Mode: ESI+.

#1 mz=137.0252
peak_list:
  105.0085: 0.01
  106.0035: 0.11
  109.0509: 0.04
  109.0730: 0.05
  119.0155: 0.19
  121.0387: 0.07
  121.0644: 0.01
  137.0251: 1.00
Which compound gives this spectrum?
Best ion formula, uncertain: C4H9O3S+. A better scan would help confirm this. Observed at 1302 s. CE 8.5.

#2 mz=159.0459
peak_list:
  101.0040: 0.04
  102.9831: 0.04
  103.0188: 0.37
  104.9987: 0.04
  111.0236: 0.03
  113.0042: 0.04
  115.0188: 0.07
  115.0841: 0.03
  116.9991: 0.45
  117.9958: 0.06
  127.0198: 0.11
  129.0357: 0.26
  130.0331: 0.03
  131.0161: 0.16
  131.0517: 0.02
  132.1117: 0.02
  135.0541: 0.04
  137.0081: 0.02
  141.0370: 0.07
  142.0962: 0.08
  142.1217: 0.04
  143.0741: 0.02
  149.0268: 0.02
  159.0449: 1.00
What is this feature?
Neutral losses: CH2O to 129.0357, CH4O to 127.0198, C3H6 to 116.9991. Formula: undetermined. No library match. Observed at 1305 s. CE 10.

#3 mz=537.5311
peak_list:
  254.2439: 0.02
  281.2932: 0.07  # C18H37N2+
  282.2770: 1.00  # C18H36NO+
  283.2800: 0.10
What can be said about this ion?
[M+H]+ of C34H68N2O2; a weak lead is N-[2-(hexadecanoylamino)ethyl]hexadecanamide, CCCCCCCCCCCCCCCC(=O)NCCNC(=O)CCCCCCCCCCCCCCC or something close to it. (p = 0.50). Observed at 1305 s. CE 41.
Ranked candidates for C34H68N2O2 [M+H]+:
- 0.50 N-[2-(hexadecanoylamino)ethyl]hexadecanamide, CCCCCCCCCCCCCCCC(=O)NCCNC(=O)CCCCCCCCCCCCCCC
- 0.50 none of these

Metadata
Organism: Homo sapiens
Instrument: Agilent 6550 QTOF
Sample metadata: material: follicular fluid; method: HILIC positive mode; sample source: Follicular fluid; fertility status: Control
Study: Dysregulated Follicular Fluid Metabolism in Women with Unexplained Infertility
